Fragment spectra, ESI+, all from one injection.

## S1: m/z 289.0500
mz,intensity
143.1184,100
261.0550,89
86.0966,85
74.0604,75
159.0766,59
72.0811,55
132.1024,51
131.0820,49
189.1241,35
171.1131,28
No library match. Formula candidates: C12H15Cl2N2O2+ (75% of fragment height). Losses from the precursor: CO to 261.0550. Low-mass fragments fit 159.0766 C6H11N2O3+, 131.0820 C5H11N2O2+, 86.0966 C5H12N+, 74.0604 C3H8NO+, 72.0811 C4H10N+. tR 63 s.

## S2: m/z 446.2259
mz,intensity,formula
86.0966,100,C5H12N+
72.0811,44,C4H10N+
261.0552,20,
74.0604,17,C3H8NO+
185.1653,15,C10H21N2O+
84.0446,14,C4H6NO+
173.0927,14,C7H13N2O3+
235.0925,12,C8H15N2O6+
197.1293,12,C10H17N2O2+
70.0655,11,C4H8N+
Best ion formula, uncertain: C18H32N5O8+. Another ion of the same compound would help confirm this. Estimated probability 0.65. tR 63 s.

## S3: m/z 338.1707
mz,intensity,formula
72.0811,100,C4H10N+
136.0763,38,C8H10NO+
182.0819,38,C9H12NO3+
120.0812,34,C8H10N+
239.1029,25,C11H15N2O4+ (loss of C5H9NO)
166.0866,24,C9H12NO2+
129.1027,23,C6H13N2O+
157.0974,20,C7H13N2O2+
127.0507,18,C5H7N2O2+
86.0966,17,C5H12N+
Tentatively Val-Gly-Tyr, CC(C)C(N)C(=O)NCC(=O)NC(Cc1ccc(O)cc1)C(=O)O or a related isomer (C16H23N3O5, [M+H]+). Estimated probability 0.52. tR 77 s.
Candidates for C16H23N3O5 [M+H]+, with the chance of each: Val-Gly-Tyr, CC(C)C(N)C(=O)NCC(=O)NC(Cc1ccc(O)cc1)C(=O)O (34%) | Gly-Val-Tyr, CC(C)C(NC(=O)CN)C(=O)NC(Cc1ccc(O)cc1)C(=O)O (8%) | something else (58%)

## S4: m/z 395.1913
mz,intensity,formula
120.0812,100,C8H10N+
72.0811,67,C4H10N+
136.0764,52,C8H10NO+
86.0966,41,C5H12N+
249.1237,33,C13H17N2O3+
277.1184,19,C14H17N2O4+
249.1602,19,C14H21N2O2+
102.0553,15,C4H8NO2+
214.1194,13,C9H16N3O3+
187.1083,13,C8H15N2O3+
Tentatively Val-Asn-Tyr, CC(C)C(N)C(=O)NC(CC(N)=O)C(=O)NC(Cc1ccc(O)cc1)C(=O)O or a related isomer (C18H26N4O6, [M+H]+). Estimated probability 0.50. tR 81 s.
Candidates for C18H26N4O6 [M+H]+, with the chance of each: Val-Asn-Tyr, CC(C)C(N)C(=O)NC(CC(N)=O)C(=O)NC(Cc1ccc(O)cc1)C(=O)O (32%) | something else (68%)

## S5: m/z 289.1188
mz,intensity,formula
152.0710,100,C8H10NO2+
134.0606,18,C8H8NO+
86.0966,11,C5H12N+
153.0743,10,
72.0811,7,C4H10N+
120.0812,7,C8H10N+
70.0655,6,C4H8N+
84.0810,4,C5H10N+
74.0604,4,
110.0716,3,
Best ion formula, uncertain: C15H17N2O4+. The call may need more than this one scan. Estimated probability 0.68. tR 87 s.

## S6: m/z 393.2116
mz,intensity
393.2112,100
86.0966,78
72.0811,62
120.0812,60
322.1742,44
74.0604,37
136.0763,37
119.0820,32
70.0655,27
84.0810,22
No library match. No confident formula. Low-mass fragments fit 136.0763 C8H10NO+, 120.0812 C8H10N+, 119.0820 C4H11N2O2+, 86.0966 C5H12N+, 84.0810 C5H10N+, 74.0604 C3H8NO+, 72.0811 C4H10N+, 70.0655 C4H8N+. tR 87 s.

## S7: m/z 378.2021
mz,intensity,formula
70.0655,100,C4H8N+
86.0966,83,C5H12N+
215.1394,59,C10H19N2O3+
136.0763,25,C8H10NO+
72.0811,24,C4H10N+
231.0977,12,C9H15N2O5+
229.1187,12,C10H17N2O4+
110.0716,11,C5H8N3+
201.1242,11,C9H17N2O3+
150.0588,10,
Tentatively Tyr-Pro-Val, CC(C)C(NC(=O)C1CCCN1C(=O)C(N)Cc1ccc(O)cc1)C(=O)O or a related isomer (C19H27N3O5, [M+H]+). Estimated probability 0.63. tR 108 s.
Candidates for C19H27N3O5 [M+H]+, with the chance of each: Tyr-Pro-Val, CC(C)C(NC(=O)C1CCCN1C(=O)C(N)Cc1ccc(O)cc1)C(=O)O (63%) | Pro-Tyr-Val, CC(C)C(NC(=O)C(Cc1ccc(O)cc1)NC(=O)C1CCCN1)C(=O)O (3%) | something else (34%)

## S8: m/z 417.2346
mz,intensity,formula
86.0966,100,C5H12N+
72.0811,47,C4H10N+
70.0655,13,C4H8N+
187.0719,9,C7H11N2O4+
231.1707,8,C11H23N2O3+
185.1292,8,C9H17N2O2+
136.0763,8,C8H10NO+
143.1184,8,C7H15N2O+
201.1242,7,C9H17N2O3+
171.1130,7,C8H15N2O2+
Likely formula C18H32N4O7 ([M+H]+, ion C18H33N4O7+). A better scan would help confirm this. Estimated probability 0.93. tR 119 s.

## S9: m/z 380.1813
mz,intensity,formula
120.0812,100,C8H10N+
86.0966,79,C5H12N+
72.0811,50,C4H10N+
70.0655,29,C4H8N+
263.1030,17,C13H15N2O4+
110.0716,17,C5H8N3+
268.1266,14,
129.1026,14,C6H13N2O+
84.0446,13,C4H6NO+
220.1698,13,C14H22NO+
Tentatively Phe-Asp-Val, CC(C)C(NC(=O)C(CC(=O)O)NC(=O)C(N)Cc1ccccc1)C(=O)O or a related isomer (C18H25N3O6, [M+H]+). Class: Carboxylic acids and derivatives. Estimated probability 0.64. tR 132 s.
Candidates for C18H25N3O6 [M+H]+, with the chance of each: Phe-Asp-Val, CC(C)C(NC(=O)C(CC(=O)O)NC(=O)C(N)Cc1ccccc1)C(=O)O (64%) | something else (36%)

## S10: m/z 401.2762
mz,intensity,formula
86.0966,100,C5H12N+
72.0811,58,C4H10N+
126.0918,37,C7H12NO+
273.1487,25,
291.1594,22,
193.1231,21,C12H17O2+
70.0655,19,C4H8N+
196.0976,19,C10H14NO3+
143.1184,18,C7H15N2O+
171.1128,17,C8H15N2O2+
Likely formula C19H36N4O5 ([M+H]+, ion C19H37N4O5+). A better scan would help confirm this. Estimated probability 0.87. tR 136 s.

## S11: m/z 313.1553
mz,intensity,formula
120.0812,100,C8H10N+
142.1231,17,C8H16NO+
86.0966,12,C5H12N+
121.0845,9,
166.0866,8,C9H12NO2+
70.0655,5,C4H8N+
209.1333,4,
[M+H]+ of C18H20N2O3; probably Phe-Phe, NC(Cc1ccccc1)C(=O)NC(Cc1ccccc1)C(=O)O or a near isomer. Estimated probability 0.88. tR 145 s.
Candidates for C18H20N2O3 [M+H]+, with the chance of each: Phe-Phe, NC(Cc1ccccc1)C(=O)NC(Cc1ccccc1)C(=O)O (88%) | something else (12%)

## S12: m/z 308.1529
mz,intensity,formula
164.0709,100,C9H10NO2+
126.0225,41,C2H8NO3S+
138.0920,34,C8H12NO+
165.0743,25,
182.0819,23,
152.0710,16,C8H10NO2+
136.0764,16,C8H10NO+
165.1279,14,C11H17O+
147.1174,13,C11H15+
308.1530,11,C13H26NO5S+ precursor
Likely formula C13H25NO5S ([M+H]+, ion C13H26NO5S+). Estimated probability 0.83. tR 146 s.

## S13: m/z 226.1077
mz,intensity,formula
166.0867,100,C9H12NO2+ (loss of C2H4O2)
124.0762,73,C7H10NO+
162.0076,70,
84.9599,64,
148.0762,44,C9H10NO+ (loss of C2H6O3)
210.1132,41,
138.0920,33,C8H12NO+ (loss of C3H4O3)
143.9973,33,
164.1075,32,C10H14NO+ (loss of CH2O3)
192.1026,28,
Likely formula C11H15NO4 ([M+H]+, ion C11H16NO4+). Estimated probability 0.76. tR 147 s.

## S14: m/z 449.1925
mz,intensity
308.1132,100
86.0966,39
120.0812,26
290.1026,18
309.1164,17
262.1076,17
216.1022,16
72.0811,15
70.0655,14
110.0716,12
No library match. No confident formula. Low-mass fragments fit 120.0812 C8H10N+, 110.0716 C5H8N3+, 86.0966 C5H12N+, 72.0811 C4H10N+, 70.0655 C4H8N+. tR 162 s.

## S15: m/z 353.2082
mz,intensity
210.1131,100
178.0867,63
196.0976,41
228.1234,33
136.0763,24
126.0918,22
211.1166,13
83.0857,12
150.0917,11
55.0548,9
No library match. Formula candidates: C18H29N2O5+ (83% of fragment height). Low-mass fragments fit 150.0917 C9H12NO+, 136.0763 C8H10NO+, 126.0918 C7H12NO+, 83.0857 C6H11+, 55.0548 C4H7+. tR 170 s.

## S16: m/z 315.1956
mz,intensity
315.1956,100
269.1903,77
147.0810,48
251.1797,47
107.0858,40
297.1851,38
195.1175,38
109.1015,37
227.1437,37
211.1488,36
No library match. No confident formula. Losses from the precursor: H2O to 297.1851, CH2O2 to 269.1903, CH2O2 + H2O to 251.1797. Low-mass fragments fit 109.1015 C8H13+, 107.0858 C8H11+. tR 173 s.

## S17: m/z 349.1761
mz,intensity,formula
224.0920,100,C11H14NO4+
164.0708,31,C9H10NO2+
166.0866,15,C9H12NO2+
225.0955,13,
331.1906,10,
148.0761,8,C9H10NO+
178.0867,7,C10H12NO2+
303.1959,5,
285.1852,5,
273.1602,4,C16H21N2O2+ (loss of C2H4O3)
Best ion formula, uncertain: C18H25N2O5+. Estimated probability 0.65. tR 176 s.

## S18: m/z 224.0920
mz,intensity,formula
164.0708,100,C9H10NO2+ (loss of C2H4O2)
224.0919,46,C11H14NO4+ precursor
159.9693,19,
113.9640,18,
141.9591,18,
178.0868,16,C10H12NO2+ (loss of CH2O2)
72.9374,10,
165.0741,9,
131.9746,6,
206.0819,6,C11H12NO3+ (loss of H2O)
Best ion formula, uncertain: C11H14NO4+. The call may need more than this one scan. Estimated probability 0.84. tR 178 s.

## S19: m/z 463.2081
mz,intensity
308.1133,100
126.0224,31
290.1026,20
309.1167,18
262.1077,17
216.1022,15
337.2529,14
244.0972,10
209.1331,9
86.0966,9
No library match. No confident formula. Low-mass fragments fit 86.0966 C5H12N+. tR 182 s.

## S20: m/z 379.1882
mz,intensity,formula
254.1026,100,C12H16NO5+
222.0764,44,C11H12NO4+
180.0660,24,C9H10NO3+
255.1062,13,
59.0497,10,C3H7O+
131.0708,8,C6H11O3+
223.0799,7,
95.0858,6,C7H11+
267.1743,6,
299.2004,5,
Best ion formula, uncertain: C19H27N2O6+. Estimated probability 0.75. tR 193 s.

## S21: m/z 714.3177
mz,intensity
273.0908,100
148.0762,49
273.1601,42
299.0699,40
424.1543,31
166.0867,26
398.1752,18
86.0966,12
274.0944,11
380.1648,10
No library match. No confident formula. Low-mass fragments fit 86.0966 C5H12N+. tR 199 s.

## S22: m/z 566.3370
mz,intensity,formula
415.3212,100,
433.3318,76,
397.3107,69,
86.0966,35,
416.3250,34,
253.1956,30,C19H25+
379.3000,27,
107.0858,26,C8H11+
398.3141,26,
159.1019,26,C8H15O3+
Best ion formula, uncertain: C27H52NO9S+. Class: Steroids and steroid derivatives. Estimated probability 0.81. tR 204 s.

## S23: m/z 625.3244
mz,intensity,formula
166.0866,100,C9H12NO2+
291.1707,96,C16H23N2O3+
126.0918,91,C7H12NO+
164.0708,90,C9H10NO2+
182.0819,72,C9H12NO3+
148.0762,62,C9H10NO+
184.0976,43,C9H14NO3+
124.0762,30,C7H10NO+
273.1603,26,C16H21N2O2+
86.0966,22,C5H12N+
Best ion formula, uncertain: C33H45N4O8+. Estimated probability 0.74. tR 212 s.

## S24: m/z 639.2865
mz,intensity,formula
148.0762,100,C9H10NO+
180.1024,40,C10H14NO2+
273.1601,40,C16H21N2O2+
301.1011,40,
373.1218,35,C19H21N2O4S+
166.0866,29,C9H12NO2+
374.1295,29,C16H24NO7S+
289.1371,27,C16H21N2OS+
289.1549,26,C16H21N2O3+
164.0707,24,C9H10NO2+
Best ion formula, uncertain: C33H43N4O7S+. Estimated probability 0.55. tR 223 s.

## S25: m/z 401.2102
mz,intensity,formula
222.1855,100,C14H24NO+
308.1683,98,C17H26NO2S+ (loss of C2H7NO3)
280.1733,45,C16H26NOS+
309.1718,21,
162.0222,21,C5H8NO3S+
95.0857,21,C7H11+
145.0612,17,C5H9N2O3+
223.1890,16,
81.0701,16,C6H9+
107.0858,15,C8H11+
Likely formula C19H32N2O5S ([M+H]+, ion C19H33N2O5S+). Estimated probability 0.77. tR 247 s.

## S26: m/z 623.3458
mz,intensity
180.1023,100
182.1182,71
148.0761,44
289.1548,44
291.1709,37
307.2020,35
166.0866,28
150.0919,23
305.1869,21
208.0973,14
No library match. No confident formula. Low-mass fragments fit 150.0919 C9H12NO+. tR 252 s.

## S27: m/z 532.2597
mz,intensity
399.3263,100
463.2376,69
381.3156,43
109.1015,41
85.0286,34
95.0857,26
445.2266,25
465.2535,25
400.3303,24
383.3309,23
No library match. No confident formula. Low-mass fragments fit 109.1015 C8H13+, 95.0857 C7H11+, 85.0286 C4H5O2+. tR 256 s.

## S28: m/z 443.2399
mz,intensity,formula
443.2408,100,C24H36NaO6+ precursor
149.0965,55,C10H13O+
189.1281,33,C13H17O+
109.1015,13,C8H13+
81.0702,13,C6H9+
95.0857,11,C7H11+
69.0702,10,C5H9+
107.0858,10,C8H11+
165.0913,9,C10H13O2+
175.1120,8,C12H15O+
Best ion formula, uncertain: C24H36NaO6+. Estimated probability 0.50. tR 263 s.

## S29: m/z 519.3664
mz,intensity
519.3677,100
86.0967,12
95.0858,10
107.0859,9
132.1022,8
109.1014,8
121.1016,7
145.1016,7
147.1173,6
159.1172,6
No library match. No confident formula. Low-mass fragments fit 159.1172 C12H15+, 147.1173 C11H15+, 145.1016 C11H13+, 132.1022 C6H14NO2+, 121.1016 C9H13+, 109.1014 C8H13+, 107.0859 C8H11+, 95.0858 C7H11+, 86.0967 C5H12N+. tR 264 s.

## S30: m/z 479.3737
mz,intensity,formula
149.0965,100,C10H13O+
189.1281,83,C13H17O+
75.0266,59,
126.0224,31,
175.1123,20,C12H15O+
299.1395,18,
95.0857,17,C7H11+
81.0701,16,C6H9+
203.1435,16,C14H19O+
109.1016,16,C8H13+
Best ion formula, uncertain: C29H51O5+. Estimated probability 0.75. tR 264 s.

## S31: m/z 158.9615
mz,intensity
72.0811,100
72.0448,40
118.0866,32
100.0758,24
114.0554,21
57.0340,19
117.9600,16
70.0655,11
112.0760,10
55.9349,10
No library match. No confident formula. tR 275 s.

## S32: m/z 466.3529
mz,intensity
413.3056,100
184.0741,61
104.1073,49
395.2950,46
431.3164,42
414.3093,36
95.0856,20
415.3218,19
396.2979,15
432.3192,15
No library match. No confident formula. Losses from the precursor: H2O + NH3 to 431.3164. Low-mass fragments fit 104.1073 C5H14NO+, 95.0856 C7H11+. tR 276 s.

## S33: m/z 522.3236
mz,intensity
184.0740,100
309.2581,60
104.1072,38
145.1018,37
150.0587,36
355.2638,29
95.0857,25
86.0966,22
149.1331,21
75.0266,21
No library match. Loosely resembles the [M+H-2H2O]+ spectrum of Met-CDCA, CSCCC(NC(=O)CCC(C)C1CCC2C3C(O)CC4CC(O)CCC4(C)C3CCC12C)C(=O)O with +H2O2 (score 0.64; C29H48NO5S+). Formula candidates: C29H48NO5S+ (96% of fragment height). Under C29H48NO5S+: fragments: 355.2638 C24H35O2+, 309.2581 C23H33+, 150.0587 C5H12NO2S+, 149.1331 C11H17+, 145.1018 C11H13+, 104.1072 C5H14NO+, 95.0857 C7H11+, 86.0966 C5H12N+, 75.0266 C3H7S+. tR 279 s.

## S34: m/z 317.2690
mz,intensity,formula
69.0703,100,C5H9+
83.0858,94,C6H11+
97.1014,91,C7H13+
81.0701,60,C6H9+
95.0857,60,C7H11+
111.1172,49,C8H15+
109.1016,48,C8H13+
245.2268,46,C18H29+ (loss of H8O4)
263.2374,42,C18H31O+ (loss of 3 H2O)
60.0449,41,
[M+H]+ of C18H36O4; probably 9,10-Dihydroxystearic acid, CCCCCCCCC(O)C(O)CCCCCCCC(=O)O or a near isomer. Estimated probability 0.83. tR 279 s.

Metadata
Species: Mus musculus
MS platform: Q-Exactive
Material: feces
Data set: assorted dataset
Tags: hypoxia atherosclerosis sleep apnea
